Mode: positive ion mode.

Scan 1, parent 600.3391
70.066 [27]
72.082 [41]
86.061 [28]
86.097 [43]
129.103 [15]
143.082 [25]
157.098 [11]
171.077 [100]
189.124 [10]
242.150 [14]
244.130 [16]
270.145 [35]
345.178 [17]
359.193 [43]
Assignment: Ion formula probably C26H46N7O9+. A better scan would help confirm this. Estimated probability 0.71. Elutes at 3.7 min.

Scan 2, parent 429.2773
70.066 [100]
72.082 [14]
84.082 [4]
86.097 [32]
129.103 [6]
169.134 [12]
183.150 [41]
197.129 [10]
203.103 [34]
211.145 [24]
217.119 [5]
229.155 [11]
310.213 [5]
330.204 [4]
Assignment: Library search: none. No formula scored well. By mass alone: 169.134 C9H17N2O+, 129.103 C6H13N2O+, 86.097 C5H12N+. Often a marker: 86.097 (leucine or isoleucine immonium); isomers are possible. Elutes at 1.6 min.

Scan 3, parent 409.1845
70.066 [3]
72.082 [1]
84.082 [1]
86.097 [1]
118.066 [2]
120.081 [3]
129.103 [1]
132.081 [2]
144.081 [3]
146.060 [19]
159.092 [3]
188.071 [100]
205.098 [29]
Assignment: Ion formula probably C19H30NaO8+. The call may need more than this one scan. Some main peaks are unassigned, so the spectrum may be mixed. Elutes at 1.6 min.

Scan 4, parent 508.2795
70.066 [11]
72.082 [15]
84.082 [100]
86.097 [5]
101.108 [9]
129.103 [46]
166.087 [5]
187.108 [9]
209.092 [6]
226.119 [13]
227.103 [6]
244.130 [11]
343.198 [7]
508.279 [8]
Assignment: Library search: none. No formula scored well. By mass alone: 129.103 C6H13N2O+, 101.108 C5H13N2+, 84.082 C5H10N+. Often a marker: 84.082 (lysine or pipecolate immonium); isomers are possible. Elutes at 1.5 min.

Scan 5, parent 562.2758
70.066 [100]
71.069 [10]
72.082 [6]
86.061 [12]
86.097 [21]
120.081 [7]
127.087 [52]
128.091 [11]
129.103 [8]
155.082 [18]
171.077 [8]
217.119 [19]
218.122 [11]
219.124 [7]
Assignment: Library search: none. No formula scored well. By mass alone: 155.082 C7H11N2O2+, 127.087 C6H11N2O+, 86.097 C5H12N+. Often a marker: 86.097 (leucine or isoleucine immonium); isomers are possible. Elutes at 2.9 min.

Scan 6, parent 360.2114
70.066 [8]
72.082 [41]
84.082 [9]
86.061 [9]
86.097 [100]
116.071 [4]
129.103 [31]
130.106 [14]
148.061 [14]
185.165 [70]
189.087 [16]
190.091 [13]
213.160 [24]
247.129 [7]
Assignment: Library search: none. No formula scored well. By mass alone: 148.061 C5H10NO4+, 129.103 C6H13N2O+, 86.097 C5H12N+. Often a marker: 86.097 (leucine or isoleucine immonium); isomers are possible. Elutes at 1.1 min.

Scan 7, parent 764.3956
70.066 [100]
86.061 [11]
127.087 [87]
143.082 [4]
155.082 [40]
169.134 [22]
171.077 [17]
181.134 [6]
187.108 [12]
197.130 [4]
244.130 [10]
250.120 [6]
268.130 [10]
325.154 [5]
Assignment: Fragment formulas: 155.082 C7H11N2O2+, 127.087 C6H11N2O+, 70.066 C4H8N+. Ion formula probably C34H54N9O11+. Estimated probability 0.58. Elutes at 2.2 min.

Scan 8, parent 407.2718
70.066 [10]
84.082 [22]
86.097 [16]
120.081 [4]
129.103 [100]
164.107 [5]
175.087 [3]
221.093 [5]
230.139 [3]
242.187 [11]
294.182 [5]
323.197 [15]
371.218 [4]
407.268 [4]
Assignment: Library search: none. No formula scored well. By mass alone: 129.103 C6H13N2O+, 86.097 C5H12N+, 84.082 C5H10N+. Often a marker: 86.097 (leucine or isoleucine immonium), 84.082 (lysine or pipecolate immonium); isomers are possible. Elutes at 2.3 min.

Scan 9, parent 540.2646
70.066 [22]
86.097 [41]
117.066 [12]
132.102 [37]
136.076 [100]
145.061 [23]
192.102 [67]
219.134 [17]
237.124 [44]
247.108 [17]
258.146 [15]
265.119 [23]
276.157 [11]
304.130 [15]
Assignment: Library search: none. No formula scored well. By mass alone: 136.076 C8H10NO+, 132.102 C6H14NO2+, 86.097 C5H12N+. Often a marker: 136.076 (tyrosine immonium), 86.097 (leucine or isoleucine immonium); isomers are possible. Elutes at 2.8 min.

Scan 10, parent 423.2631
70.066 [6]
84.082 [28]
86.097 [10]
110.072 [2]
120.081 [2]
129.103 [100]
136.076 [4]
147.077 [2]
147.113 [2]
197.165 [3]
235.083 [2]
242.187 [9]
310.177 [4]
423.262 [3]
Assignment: Main product ions: 129.103 C6H13N2O+, 84.082 C5H10N+. Tentatively Lys-Leu-Tyr, CC(C)CC(NC(=O)C(N)CCCCN)C(=O)NC(Cc1ccc(O)cc1)C(=O)O or a related isomer (C21H34N4O5, [M+H]+). Estimated probability 0.53. Elutes at 1.2 min.
Chance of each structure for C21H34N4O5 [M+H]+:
- Lys-Leu-Tyr, CC(C)CC(NC(=O)C(N)CCCCN)C(=O)NC(Cc1ccc(O)cc1)C(=O)O (0.24)
- Lys-Ile-Tyr, CCC(C)C(NC(=O)C(N)CCCCN)C(=O)NC(Cc1ccc(O)cc1)C(=O)O (0.13)
- Leu-Lys-Tyr, CC(C)CC(N)C(=O)NC(CCCCN)C(=O)NC(Cc1ccc(O)cc1)C(=O)O (0.11)
- other (0.52)

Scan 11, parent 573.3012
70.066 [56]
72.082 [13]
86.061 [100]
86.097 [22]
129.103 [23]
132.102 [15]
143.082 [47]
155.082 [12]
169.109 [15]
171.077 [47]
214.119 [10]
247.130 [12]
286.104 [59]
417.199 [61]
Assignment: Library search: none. No formula scored well. By mass alone: 171.077 C7H11N2O3+, 143.082 C6H11N2O2+, 86.061 C4H8NO+. Elutes at 3.0 min.

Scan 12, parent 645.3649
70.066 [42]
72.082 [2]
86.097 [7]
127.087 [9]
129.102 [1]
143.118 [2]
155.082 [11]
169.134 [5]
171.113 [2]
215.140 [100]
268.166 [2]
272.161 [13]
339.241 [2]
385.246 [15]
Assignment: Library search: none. No formula scored well. By mass alone: 155.082 C7H11N2O2+, 127.087 C6H11N2O+, 86.097 C5H12N+. Elutes at 3.1 min.

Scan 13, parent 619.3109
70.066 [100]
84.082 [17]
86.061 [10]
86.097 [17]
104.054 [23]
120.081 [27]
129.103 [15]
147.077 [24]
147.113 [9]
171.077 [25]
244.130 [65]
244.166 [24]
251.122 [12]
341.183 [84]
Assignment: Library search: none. No formula scored well. By mass alone: 171.077 C7H11N2O3+, 147.077 C5H11N2O3+, 120.081 C8H10N+. Often a marker: 120.081 (phenylalanine immonium); isomers are possible. Elutes at 3.4 min.

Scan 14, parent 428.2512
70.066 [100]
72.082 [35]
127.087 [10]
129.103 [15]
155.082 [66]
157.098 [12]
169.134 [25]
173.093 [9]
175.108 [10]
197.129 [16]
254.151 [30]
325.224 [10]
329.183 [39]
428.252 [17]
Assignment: Tentatively CC(C)C(N)C(=O)N1CCCC1C(=O)NCC(=O)NC(C(=O)NCC(=O)O)C(C)C or a related isomer (C19H33N5O6, [M+H]+). A better scan would help confirm this. Estimated probability 0.52. Elutes at 1.5 min.
Chance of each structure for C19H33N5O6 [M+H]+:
- CC(C)C(N)C(=O)N1CCCC1C(=O)NCC(=O)NC(C(=O)NCC(=O)O)C(C)C (0.52)
- other (0.48)

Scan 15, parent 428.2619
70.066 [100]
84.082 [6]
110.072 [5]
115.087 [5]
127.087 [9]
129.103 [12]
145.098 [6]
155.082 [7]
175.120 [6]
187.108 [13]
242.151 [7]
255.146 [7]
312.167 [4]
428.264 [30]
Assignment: Fragment formulas: 187.108 C8H15N2O3+, 129.103 C6H13N2O+, 70.066 C4H8N+. Ion formula probably C18H34N7O5+. Estimated probability 0.51. Elutes at 0.9 min.

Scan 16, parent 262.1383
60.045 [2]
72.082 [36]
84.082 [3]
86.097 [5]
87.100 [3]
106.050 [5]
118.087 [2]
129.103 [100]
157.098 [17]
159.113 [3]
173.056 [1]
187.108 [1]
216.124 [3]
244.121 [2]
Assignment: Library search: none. No formula scored well. By mass alone: 157.098 C7H13N2O2+, 129.103 C6H13N2O+, 106.050 C3H8NO3+. Elutes at 0.8 min.

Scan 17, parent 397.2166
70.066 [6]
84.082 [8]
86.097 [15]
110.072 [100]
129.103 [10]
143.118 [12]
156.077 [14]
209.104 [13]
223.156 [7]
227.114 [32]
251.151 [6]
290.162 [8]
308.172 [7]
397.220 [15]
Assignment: Ion formula probably C15H30N6NaO5+. This ion alone may not settle the call. Estimated probability 0.50. Elutes at 0.8 min.

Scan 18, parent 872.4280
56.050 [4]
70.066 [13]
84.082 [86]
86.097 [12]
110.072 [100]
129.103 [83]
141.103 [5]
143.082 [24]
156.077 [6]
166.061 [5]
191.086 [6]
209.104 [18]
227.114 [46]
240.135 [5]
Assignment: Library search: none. No formula scored well. By mass alone: 129.103 C6H13N2O+, 110.072 C5H8N3+, 84.082 C5H10N+. Often a marker: 110.072 (histidine immonium), 84.082 (lysine or pipecolate immonium); isomers are possible. Elutes at 1.1 min.

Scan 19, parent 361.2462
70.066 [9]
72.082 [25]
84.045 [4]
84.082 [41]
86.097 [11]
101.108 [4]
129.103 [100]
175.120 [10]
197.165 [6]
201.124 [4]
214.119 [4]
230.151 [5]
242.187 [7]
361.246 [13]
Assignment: Main product ions: 129.103 C6H13N2O+, 86.097 C5H12N+, 84.082 C5H10N+, 72.082 C4H10N+. Tentatively Leu-Lys-Thr, CC(C)CC(N)C(=O)NC(CCCCN)C(=O)NC(C(=O)O)C(C)O or a related isomer (C16H32N4O5, [M+H]+). Estimated probability 0.51. Elutes at 0.7 min.

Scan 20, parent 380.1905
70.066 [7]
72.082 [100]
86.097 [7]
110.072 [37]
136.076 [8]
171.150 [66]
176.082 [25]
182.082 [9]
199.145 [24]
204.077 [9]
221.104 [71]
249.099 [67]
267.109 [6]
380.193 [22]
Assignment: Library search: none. No formula scored well. By mass alone: 171.150 C9H19N2O+, 136.076 C8H10NO+, 110.072 C5H8N3+. Often a marker: 110.072 (histidine immonium); isomers are possible. Elutes at 1.7 min.

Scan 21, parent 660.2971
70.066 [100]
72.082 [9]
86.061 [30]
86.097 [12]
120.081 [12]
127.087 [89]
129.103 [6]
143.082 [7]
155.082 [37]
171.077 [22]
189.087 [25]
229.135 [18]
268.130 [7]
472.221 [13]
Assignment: Main product ions: 155.082 C7H11N2O2+, 127.087 C6H11N2O+, 70.066 C4H8N+. Ion formula probably C30H42N7O10+. Estimated probability 0.59. Elutes at 3.4 min.

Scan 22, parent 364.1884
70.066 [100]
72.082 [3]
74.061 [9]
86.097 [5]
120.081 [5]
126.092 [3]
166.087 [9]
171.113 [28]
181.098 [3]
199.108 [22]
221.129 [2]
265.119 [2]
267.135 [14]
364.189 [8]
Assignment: Assigned ions: 171.113 C8H15N2O2+, 70.066 C4H8N+. [M+H]+ of C18H25N3O5; probably Pro-Thr-Phe, CC(O)C(NC(=O)C1CCCN1)C(=O)NC(Cc1ccccc1)C(=O)O or a near isomer. Estimated probability 0.72. Elutes at 2.2 min.
Chance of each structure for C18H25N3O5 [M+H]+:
- Pro-Thr-Phe, CC(O)C(NC(=O)C1CCCN1)C(=O)NC(Cc1ccccc1)C(=O)O (0.72)
- other (0.28)

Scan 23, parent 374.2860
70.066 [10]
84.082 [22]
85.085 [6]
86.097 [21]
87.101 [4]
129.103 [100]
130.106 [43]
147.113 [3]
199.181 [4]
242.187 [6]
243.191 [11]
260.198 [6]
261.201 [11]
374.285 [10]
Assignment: Ion C18H37N4O4+, likely [M+H]+ of C18H36N4O4; structure open. What was isolated is the M+1 isotope of that ion. Estimated probability 0.81. Elutes at 1.5 min.

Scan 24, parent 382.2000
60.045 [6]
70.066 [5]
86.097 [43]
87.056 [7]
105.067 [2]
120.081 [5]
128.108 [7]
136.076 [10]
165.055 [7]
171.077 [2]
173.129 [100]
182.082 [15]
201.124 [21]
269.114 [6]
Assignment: Assigned ions: 201.124 C9H17N2O3+, 173.129 C8H17N2O2+, 86.097 C5H12N+. Ion C18H28N3O6+, likely [M+H]+ of C18H27N3O6; structure open. Estimated probability 0.99. Elutes at 2.2 min.
Chance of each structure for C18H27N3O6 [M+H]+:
- Ser-Leu-Tyr, CC(C)CC(NC(=O)C(N)CO)C(=O)NC(Cc1ccc(O)cc1)C(=O)O (0.30)
- Ser-Ile-Tyr, CCC(C)C(NC(=O)C(N)CO)C(=O)NC(Cc1ccc(O)cc1)C(=O)O (0.12)
- other (0.58)

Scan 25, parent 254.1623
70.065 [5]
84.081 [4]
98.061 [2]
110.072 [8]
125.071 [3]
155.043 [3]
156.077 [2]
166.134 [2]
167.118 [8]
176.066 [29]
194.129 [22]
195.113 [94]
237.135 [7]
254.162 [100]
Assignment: Fragment formulas: 195.113 C10H15N2O2+, 194.129 C10H16N3O+, 167.118 C9H15N2O+. Tentatively Verpacamide A, NC(N)=NCCCC1NC(=O)C2CCCN2C1=O or a related isomer (C11H19N5O2, [M+H]+). Estimated probability 0.58. Elutes at 0.7 min.
Chance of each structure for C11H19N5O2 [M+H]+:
- Verpacamide A, NC(N)=NCCCC1NC(=O)C2CCCN2C1=O (0.58)
- other (0.42)

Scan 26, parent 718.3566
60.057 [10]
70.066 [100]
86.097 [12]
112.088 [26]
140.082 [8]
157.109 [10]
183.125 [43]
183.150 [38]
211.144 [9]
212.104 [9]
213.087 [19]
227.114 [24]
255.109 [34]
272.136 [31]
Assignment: Fragments: 183.150 C10H19N2O+, 183.125 C8H15N4O+, 70.066 C4H8N+. Ion formula probably C29H52N9O10S+. Estimated probability 0.90. Elutes at 1.5 min.

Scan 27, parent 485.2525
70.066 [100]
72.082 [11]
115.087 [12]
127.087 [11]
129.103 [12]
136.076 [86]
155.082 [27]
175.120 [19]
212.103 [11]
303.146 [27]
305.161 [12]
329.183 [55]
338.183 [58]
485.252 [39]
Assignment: Main product ions: 338.183 C15H24N5O4+, 329.183 C14H25N4O5+, 303.146 C15H19N4O3+, 155.082 C7H11N2O2+, 136.076 C8H10NO+, 70.066 C4H8N+. Ion formula probably C24H33N6O5+. Estimated probability 0.68. Elutes at 2.2 min.
Chance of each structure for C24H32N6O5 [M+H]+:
- Tyr-Arg-Phe, NC(N)=NCCCC(NC(=O)C(N)Cc1ccc(O)cc1)C(=O)NC(Cc1ccccc1)C(=O)O (0.41)
- other (0.59)

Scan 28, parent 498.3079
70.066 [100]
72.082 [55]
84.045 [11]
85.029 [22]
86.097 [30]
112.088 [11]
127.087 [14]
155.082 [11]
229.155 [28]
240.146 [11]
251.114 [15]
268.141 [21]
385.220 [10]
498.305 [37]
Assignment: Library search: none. No formula scored well. By mass alone: 127.087 C6H11N2O+, 86.097 C5H12N+, 85.029 C4H5O2+. Often a marker: 86.097 (leucine or isoleucine immonium); isomers are possible. Elutes at 3.4 min.

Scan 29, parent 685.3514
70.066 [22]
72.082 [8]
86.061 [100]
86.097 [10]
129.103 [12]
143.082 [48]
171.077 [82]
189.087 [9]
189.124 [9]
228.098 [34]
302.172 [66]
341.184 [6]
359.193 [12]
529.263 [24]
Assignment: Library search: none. No formula scored well. By mass alone: 171.077 C7H11N2O3+, 143.082 C6H11N2O2+, 86.061 C4H8NO+. Elutes at 3.0 min.

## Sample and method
Sample origin: Akkermansia muciniphila
Acquired on: Q Exactive
Preparation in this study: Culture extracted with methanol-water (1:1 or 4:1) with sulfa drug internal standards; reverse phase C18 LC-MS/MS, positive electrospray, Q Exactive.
Strain: ATCC BAA-835
Time: 18 h
Extract: methanol-water 1:1
Method: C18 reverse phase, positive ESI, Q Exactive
Treatment: no chemical mixture (control)
Dataset: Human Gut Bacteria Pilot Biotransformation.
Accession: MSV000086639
